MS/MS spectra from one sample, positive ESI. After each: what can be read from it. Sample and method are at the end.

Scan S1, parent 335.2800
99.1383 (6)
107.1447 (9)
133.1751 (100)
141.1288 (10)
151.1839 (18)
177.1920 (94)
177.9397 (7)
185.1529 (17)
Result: Composition C18H39O5+; not identified further. This scan alone may not settle the call. Much of the strong signal is not assigned to this ion. Observed at 15.3 min.

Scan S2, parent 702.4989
133.0857 (11) = C6H13O3+
227.2002 (100) = C14H27O2+
Result: Likely CCCCCCCCCCCC(=O)OCCOCCOCCOCCOCCOCCOCCOCCOCCOCCOCCO or a close isomer (C34H68O13, [M+NH4]+). Likely class: Fatty Acyls. Confidence 0.75. Observed at 15.3 min.
Candidates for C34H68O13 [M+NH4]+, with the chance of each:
- CCCCCCCCCCCC(=O)OCCOCCOCCOCCOCCOCCOCCOCCOCCOCCOCCO 75%
- something else 25%

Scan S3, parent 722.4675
103.0389 (100) = C4H7O3+
121.0646 (7) = C8H9O+
133.0857 (5) = C6H13O3+
147.0650 (10) = C6H11O4+
147.0803 (6) = C10H11O+
165.0907 (8) = C10H13O2+
233.1896 (18) = C16H25O+
235.1173 (5) = C10H19O6+
277.2159 (28) = C18H29O2+
Result: [M+NH4]+ of C36H64O13; best candidate, uncertain: CC(C)(C)CC(C)(C)c1ccc(OCCOCCOCCOCCOCCOCCOCCOCCOCCOCCOCC(=O)O)cc1. Confidence 0.54. Observed at 15.4 min.
Candidates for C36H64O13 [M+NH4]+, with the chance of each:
- CC(C)(C)CC(C)(C)c1ccc(OCCOCCOCCOCCOCCOCCOCCOCCOCCOCCOCC(=O)O)cc1 54%
- CCCCCCCCc1ccc(OCCOCCOCCOCCOCCOCCOCCOCCOCCOCCOCC(=O)O)cc1 14%
- something else 32%

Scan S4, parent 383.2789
121.0646 (100) = C8H9O+
133.0857 (46)
147.0802 (10) = C10H11O+
149.0595 (10) = C9H9O2+
165.0907 (86) = C10H13O2+
177.1115 (8)
183.1013 (7) = C10H15O3+
191.1063 (6) = C12H15O2+ loss of C10H24O3
205.1221 (4) = C13H17O2+ loss of C9H22O3
209.1169 (22) = C12H17O3+ loss of C10H22O2
227.1263 (5) = C12H19O4+ loss of C10H20O
233.1898 (14) = C16H25O+ from *CCOc1ccc(C(C)(C)CC(C)(C)C)cc1
271.1535 (85) = C14H23O5+ from *c1ccc(OCCOCCOCCOCCO)cc1
277.2157 (17) = C18H29O2+ from *CCOCCOc1ccc(C(C)(C)CC(C)(C)C)cc1
Result: [M+H]+ of C22H38O5, probably Triton X-45(n=4), CC(C)(C)CC(C)(C)c1ccc(OCCOCCOCCOCCO)cc1. Likely class: Benzene and substituted derivatives. Confidence 0.75. Observed at 15.4 min.
Candidates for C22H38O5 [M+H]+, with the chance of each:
- Triton X-45(n=4), CC(C)(C)CC(C)(C)c1ccc(OCCOCCOCCOCCO)cc1 75%
- something else 25%

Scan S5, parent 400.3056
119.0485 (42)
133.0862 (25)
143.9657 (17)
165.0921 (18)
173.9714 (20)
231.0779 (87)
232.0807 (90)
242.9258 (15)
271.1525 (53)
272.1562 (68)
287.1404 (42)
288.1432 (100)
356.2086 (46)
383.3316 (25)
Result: Ion formula probably C22H42NO5+. This scan alone may not settle the call. Much of the strong signal is not assigned to this ion. Observed at 15.4 min.

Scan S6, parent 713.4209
123.1166 (12) = C9H15+
159.0649 (5) = C7H11O4+
216.1226 (100) = C10H18NO4+
242.1382 (6) = C12H20NO4+
298.2008 (15) = C16H28NO4+
499.3005 (14) = C25H43N2O8+
713.4211 (29) = precursor
Result: Ion formula probably C36H61N2O12+. Confidence 0.67. Observed at 15.4 min.

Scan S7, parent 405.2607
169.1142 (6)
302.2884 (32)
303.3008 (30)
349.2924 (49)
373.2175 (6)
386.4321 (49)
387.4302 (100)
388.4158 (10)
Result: Composition C22H38NaO5+; not identified further. This ion alone may not settle the call. Much of the strong signal is not assigned to this ion. Observed at 15.5 min.

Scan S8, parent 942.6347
117.0903 (5) = C6H13O2+
121.0645 (18) = C8H9O+
131.0698 (11) = C6H11O3+
133.0856 (100) = C6H13O3+
135.0799 (5) = C9H11O+
147.0800 (18) = C10H11O+
149.0957 (12) = C10H13O+
163.1117 (7) = C11H15O+
165.0906 (14) = C10H13O2+
175.0965 (7) = C8H15O4+
177.1117 (17) = C8H17O4+
247.2050 (61) = C17H27O+
273.2210 (9) = C19H29O+
291.2312 (64) = C19H31O2+
Result: Tentatively CCCCCCCCCc1ccc(OCCOCCOCCOCCOCCOCCOCCOCCOCCOCCOCCOCCOCCOCCOCCOCCO)cc1 or a related isomer (C47H88O17, [M+NH4]+). Confidence 0.51. Observed at 15.5 min.
Candidates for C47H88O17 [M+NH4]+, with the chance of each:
- CCCCCCCCCc1ccc(OCCOCCOCCOCCOCCOCCOCCOCCOCCOCCOCCOCCOCCOCCOCCOCCO)cc1 19%
- CCCCCC(C)(CC)c1ccc(OCCOCCOCCOCCOCCOCCOCCOCCOCCOCCOCCOCCOCCOCCOCCOCCO)cc1 5%
- CCCCCCC(C)(C)c1ccc(OCCOCCOCCOCCOCCOCCOCCOCCOCCOCCOCCOCCOCCOCCOCCOCCO)cc1 4%
- CCCC(C)(CC(C)C)c1ccc(OCCOCCOCCOCCOCCOCCOCCOCCOCCOCCOCCOCCOCCOCCOCCOCCO)cc1 3%
- something else 69%

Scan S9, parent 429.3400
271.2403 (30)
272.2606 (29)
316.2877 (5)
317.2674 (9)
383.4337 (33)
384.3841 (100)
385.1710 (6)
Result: Ion formula probably C24H46NO5+. The selected precursor is its M+1 isotope peak. Observed at 15.5 min.

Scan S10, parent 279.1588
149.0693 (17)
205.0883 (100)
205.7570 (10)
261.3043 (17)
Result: Composition C16H23O4+; not identified further. This scan alone may not settle the call. Much of the strong signal is not assigned to this ion. Observed at 15.6 min.

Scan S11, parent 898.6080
91.0542 (5) = C7H7+
117.0912 (5) = C6H13O2+
119.0855 (5) = C9H11+
121.0647 (40) = C8H9O+
131.0704 (8) = C6H11O3+
133.0857 (90) = C6H13O3+
135.0801 (13) = C9H11O+
147.0802 (31) = C10H11O+
149.0957 (16) = C10H13O+
163.1116 (11) = C11H15O+
165.0905 (12) = C10H13O2+
177.1115 (12) = C8H17O4+
247.2052 (100) = C17H27O+
291.2313 (47) = C19H31O2+
Result: Tentatively CCCCCCCCCc1ccc(OCCOCCOCCOCCOCCOCCOCCOCCOCCOCCOCCOCCOCCOCCOCCO)cc1 or a related isomer (C45H84O16, [M+NH4]+). Confidence 0.51. Observed at 15.6 min.
Candidates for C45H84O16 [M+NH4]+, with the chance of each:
- CCCCCCCCCc1ccc(OCCOCCOCCOCCOCCOCCOCCOCCOCCOCCOCCOCCOCCOCCOCCO)cc1 25%
- CCCCCC(C)(CC)c1ccc(OCCOCCOCCOCCOCCOCCOCCOCCOCCOCCOCCOCCOCCOCCOCCO)cc1 4%
- something else 71%

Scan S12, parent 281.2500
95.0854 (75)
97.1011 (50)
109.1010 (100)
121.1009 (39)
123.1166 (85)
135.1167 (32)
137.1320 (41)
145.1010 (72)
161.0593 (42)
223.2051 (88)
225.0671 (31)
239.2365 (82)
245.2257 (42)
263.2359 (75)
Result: No confident formula. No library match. Observed at 15.6 min.

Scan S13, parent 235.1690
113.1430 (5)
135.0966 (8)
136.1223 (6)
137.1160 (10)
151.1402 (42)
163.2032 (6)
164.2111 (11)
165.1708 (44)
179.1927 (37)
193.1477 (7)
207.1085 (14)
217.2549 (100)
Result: Ion formula probably C15H23O2+. This scan alone may not settle the call. Much of the strong signal is not assigned to this ion. Observed at 15.6 min.

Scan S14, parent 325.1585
91.0542 (100) = C7H7+
105.0334 (54) = C7H5O+
105.0697 (22) = C8H9+
169.1335 (17)
193.1007 (16) = C15H13+ loss of C9H8O
203.1060 (14)
205.1007 (65) = C16H13+ loss of C8H8O
219.1163 (13) = C17H15+ loss of C7H6O
229.1009 (47) = C18H13+ loss of C6H8O
247.1111 (25) = C18H15O+ loss of C6H6
269.1303 (19) = C21H17+ loss of C3H4O
307.1474 (55) = C24H19+ loss of H2O
307.2619 (28)
325.1581 (53) = precursor
Result: Ion formula probably C24H21O+. Confidence 0.78. Observed at 15.6 min.

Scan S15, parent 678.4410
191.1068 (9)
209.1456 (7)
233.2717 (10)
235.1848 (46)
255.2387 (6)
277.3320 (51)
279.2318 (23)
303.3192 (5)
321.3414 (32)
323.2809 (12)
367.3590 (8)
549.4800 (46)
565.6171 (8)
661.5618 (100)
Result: Composition C34H64NO12+; not identified further. This scan alone may not settle the call. Much of the strong signal is not assigned to this ion. Observed at 15.7 min.

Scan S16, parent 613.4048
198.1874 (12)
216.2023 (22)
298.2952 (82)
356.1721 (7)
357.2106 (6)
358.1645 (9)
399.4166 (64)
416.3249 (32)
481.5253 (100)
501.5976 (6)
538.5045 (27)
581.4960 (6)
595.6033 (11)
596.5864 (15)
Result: Ion formula probably C32H57N2O9+. This scan alone may not settle the call. Observed at 15.7 min.

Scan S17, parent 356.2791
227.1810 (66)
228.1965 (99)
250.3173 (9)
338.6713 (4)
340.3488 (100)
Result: Ion formula probably C20H38NO4+. Observed at 15.8 min.

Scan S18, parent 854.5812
117.0911 (5) = C6H13O2+
121.0646 (18) = C8H9O+
131.0700 (9) = C6H11O3+
133.0857 (100) = C6H13O3+
147.0802 (17) = C10H11O+
149.0958 (10) = C10H13O+
165.0907 (13) = C10H13O2+
175.0961 (6) = C8H15O4+
177.1119 (18) = C8H17O4+
191.1065 (5) = C12H15O2+
247.2052 (64) = C17H27O+
273.2209 (7) = C19H29O+
289.2529 (5) = C20H33O+
291.2314 (65) = C19H31O2+
Result: Tentatively CCCCCCCCCc1ccc(OCCOCCOCCOCCOCCOCCOCCOCCOCCOCCOCCOCCOCCOCCO)cc1 or a related isomer (C43H80O15, [M+NH4]+). Likely class: Phenol ethers. Confidence 0.52. Observed at 15.8 min.
Candidates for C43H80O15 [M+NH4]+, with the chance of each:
- CCCCCCCCCc1ccc(OCCOCCOCCOCCOCCOCCOCCOCCOCCOCCOCCOCCOCCOCCO)cc1 23%
- CCC(C)CCC(CC)c1ccc(OCCOCCOCCOCCOCCOCCOCCOCCOCCOCCOCCOCCOCCOCCO)cc1 4%
- CCCCCCC(C)(C)c1ccc(OCCOCCOCCOCCOCCOCCOCCOCCOCCOCCOCCOCCOCCOCCO)cc1 3%
- something else 70%

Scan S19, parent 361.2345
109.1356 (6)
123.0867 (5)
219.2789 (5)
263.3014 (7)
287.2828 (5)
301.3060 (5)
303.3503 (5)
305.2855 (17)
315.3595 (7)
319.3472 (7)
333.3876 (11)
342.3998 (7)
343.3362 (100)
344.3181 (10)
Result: Ion formula probably C20H34NaO4+. This ion alone may not settle the call. Much of the strong signal is not assigned to this ion. Observed at 15.8 min.

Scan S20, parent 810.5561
121.0645 (15) = C8H9O+
131.0700 (12) = C6H11O3+
133.0856 (100) = C6H13O3+
147.0802 (14) = C10H11O+
149.0957 (8) = C10H13O+
163.1112 (5) = C11H15O+
165.0905 (15) = C10H13O2+
175.0965 (6) = C8H15O4+
177.1118 (23) = C8H17O4+
191.1065 (5) = C12H15O2+
207.9975 (6)
247.2051 (59) = C17H27O+
273.2208 (8) = C19H29O+
291.2313 (68) = C19H31O2+
Result: Tentatively CCCCCCCCCc1ccc(OCCOCCOCCOCCOCCOCCOCCOCCOCCOCCOCCOCCOCCO)cc1 or a related isomer (C41H76O14, [M+NH4]+). Likely class: Phenol ethers. Confidence 0.53. Observed at 15.9 min.
Candidates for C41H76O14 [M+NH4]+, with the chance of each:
- CCCCCCCCCc1ccc(OCCOCCOCCOCCOCCOCCOCCOCCOCCOCCOCCOCCOCCO)cc1 38%
- CCC(C)CCC(CC)c1ccc(OCCOCCOCCOCCOCCOCCOCCOCCOCCOCCOCCOCCOCCO)cc1 6%
- CCCCCCC(C)(C)c1ccc(OCCOCCOCCOCCOCCOCCOCCOCCOCCOCCOCCOCCOCCO)cc1 5%
- CCCCCC(C)(CC)c1ccc(OCCOCCOCCOCCOCCOCCOCCOCCOCCOCCOCCOCCOCCO)cc1 4%
- something else 47%

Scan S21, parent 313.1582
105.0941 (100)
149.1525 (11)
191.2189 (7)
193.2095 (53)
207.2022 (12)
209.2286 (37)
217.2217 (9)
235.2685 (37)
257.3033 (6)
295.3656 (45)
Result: Composition C23H21O+; not identified further. This scan alone may not settle the call. Much of the strong signal is not assigned to this ion. Observed at 16.0 min.

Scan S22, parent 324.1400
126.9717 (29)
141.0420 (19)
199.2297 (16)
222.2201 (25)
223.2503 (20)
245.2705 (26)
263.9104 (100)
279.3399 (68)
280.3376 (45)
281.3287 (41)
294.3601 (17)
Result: Ion formula probably C20H22NOS+. Observed at 16.0 min.

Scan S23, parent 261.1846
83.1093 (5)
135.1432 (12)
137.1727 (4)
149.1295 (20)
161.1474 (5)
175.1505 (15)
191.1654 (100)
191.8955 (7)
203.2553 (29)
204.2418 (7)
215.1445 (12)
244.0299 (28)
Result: Composition C17H25O2+; not identified further. This scan alone may not settle the call. Much of the strong signal is not assigned to this ion. Observed at 16.0 min.

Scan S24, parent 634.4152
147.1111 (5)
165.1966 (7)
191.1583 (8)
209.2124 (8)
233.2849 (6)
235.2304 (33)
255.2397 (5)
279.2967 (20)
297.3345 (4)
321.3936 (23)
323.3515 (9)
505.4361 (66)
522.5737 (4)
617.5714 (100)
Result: Composition C32H60NO11+; not identified further. This scan alone may not settle the call. Much of the strong signal is not assigned to this ion. Observed at 16.0 min.

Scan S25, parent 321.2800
109.1011 (6) = C8H13+
123.1167 (6) = C9H15+ loss of C12H22O2
137.0958 (8) = C9H13O+ loss of C12H24O
139.1115 (5) = C9H15O+ loss of C12H22O
149.1322 (4) = C11H17+ loss of C10H20O2
151.1114 (3) = C10H15O+ loss of C11H22O
151.1481 (3) = C11H19+ loss of C10H18O2
179.1428 (4) = C12H19O+ loss of C9H18O
193.1583 (3) = C13H21O+ loss of C8H16O
233.1169 (4)
235.2052 (5) = C16H27O+ loss of C5H10O
261.2208 (4) = C18H29O+ loss of C3H8O
303.2677 (10) = C21H35O+ loss of H2O
321.2780 (100) = precursor
Result: Likely formula C21H36O2 ([M+H]+, ion C21H37O2+). Confidence 0.76. Observed at 16.0 min.

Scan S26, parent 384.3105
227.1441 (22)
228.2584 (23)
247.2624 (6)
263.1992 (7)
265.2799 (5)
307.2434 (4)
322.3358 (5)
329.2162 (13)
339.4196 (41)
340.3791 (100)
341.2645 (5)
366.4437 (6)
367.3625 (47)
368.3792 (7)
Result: Ion formula probably C22H42NO4+. This scan alone may not settle the call. Much of the strong signal is not assigned to this ion. Observed at 16.1 min.

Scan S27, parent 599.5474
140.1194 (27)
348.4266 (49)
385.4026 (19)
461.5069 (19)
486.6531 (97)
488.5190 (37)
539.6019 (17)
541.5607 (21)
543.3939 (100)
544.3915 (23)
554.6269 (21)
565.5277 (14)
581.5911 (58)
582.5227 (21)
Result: Composition C35H67N8+; not identified further. This scan alone may not settle the call. Observed at 16.1 min.

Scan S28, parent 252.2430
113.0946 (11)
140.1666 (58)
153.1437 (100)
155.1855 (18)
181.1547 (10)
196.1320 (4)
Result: Composition C15H30N3+; not identified further. This scan alone may not settle the call. Much of the strong signal is not assigned to this ion. Observed at 16.1 min.

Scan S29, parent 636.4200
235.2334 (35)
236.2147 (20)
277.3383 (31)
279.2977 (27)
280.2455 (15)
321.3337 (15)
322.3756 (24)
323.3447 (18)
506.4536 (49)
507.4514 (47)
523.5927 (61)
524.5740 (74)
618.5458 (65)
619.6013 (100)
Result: Ion formula probably C32H60NO11+. The selected precursor is its M+2 isotope peak. Observed at 16.1 min.

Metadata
Organism or sample type: Homo sapiens
Mass spectrometer: LTQ Orbitrap Velos
Study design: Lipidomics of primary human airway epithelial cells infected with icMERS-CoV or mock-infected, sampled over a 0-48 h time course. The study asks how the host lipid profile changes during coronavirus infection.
Time: 48 h
Method: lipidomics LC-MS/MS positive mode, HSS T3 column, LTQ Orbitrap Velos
Treatment: icMERS-CoV infection
Material: primary human airway epithelial cells
Title: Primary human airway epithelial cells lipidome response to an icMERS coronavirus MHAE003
